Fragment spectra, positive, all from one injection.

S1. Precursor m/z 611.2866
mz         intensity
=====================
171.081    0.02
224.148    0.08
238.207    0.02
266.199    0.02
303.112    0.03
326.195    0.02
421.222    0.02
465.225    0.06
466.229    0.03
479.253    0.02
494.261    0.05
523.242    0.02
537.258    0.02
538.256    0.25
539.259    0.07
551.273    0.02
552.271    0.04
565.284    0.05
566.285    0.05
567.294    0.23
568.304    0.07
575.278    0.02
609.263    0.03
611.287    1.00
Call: Ion formula C35H39N4O6+; adduct and structure open. A better scan would help confirm this. RT = 2.5 min

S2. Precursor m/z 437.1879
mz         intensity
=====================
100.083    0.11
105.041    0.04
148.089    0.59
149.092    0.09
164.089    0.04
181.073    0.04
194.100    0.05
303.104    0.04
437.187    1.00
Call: Candidate ion formulas, none certain: C18H34N2O6PS+ 0.11. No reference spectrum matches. RT = 0.9 min

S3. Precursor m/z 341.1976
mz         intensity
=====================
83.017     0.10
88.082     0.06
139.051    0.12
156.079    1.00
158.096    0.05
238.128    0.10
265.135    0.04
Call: Fragments with one fitting formula: 158.096 C11H12N+, 139.051 C6H7N2O2+. No confident formula. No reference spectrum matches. RT = 3.2 min

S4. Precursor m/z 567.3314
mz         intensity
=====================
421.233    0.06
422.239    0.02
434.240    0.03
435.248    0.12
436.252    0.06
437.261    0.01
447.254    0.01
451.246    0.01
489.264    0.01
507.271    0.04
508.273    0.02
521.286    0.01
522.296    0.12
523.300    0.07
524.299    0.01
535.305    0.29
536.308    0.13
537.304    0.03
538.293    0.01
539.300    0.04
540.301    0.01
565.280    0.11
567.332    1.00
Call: Neutral losses: C2H4 to 539.300, CH4O to 535.305. No confident formula. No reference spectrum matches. RT = 5.3 min

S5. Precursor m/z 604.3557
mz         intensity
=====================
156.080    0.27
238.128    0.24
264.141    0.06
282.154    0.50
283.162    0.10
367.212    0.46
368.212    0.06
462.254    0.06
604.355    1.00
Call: Fragments with one fitting formula: 156.080 C11H10N+. Candidate ion formulas, none certain: C30H56NO7P2+ 0.15. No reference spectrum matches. RT = 2.0 min

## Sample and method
Organism or sample type: Moorena bouillonii
Instrument: impact HD
Latitude and longitude as deposited: 10.57 N, 72.63 E
Extract: dichloromethane-methanol (2:1)
Setting: Lakshadweep Islands
Shrimp association: shrimp
Material: cyanobacterial biomass
Study: Moorena bouillonii extracts
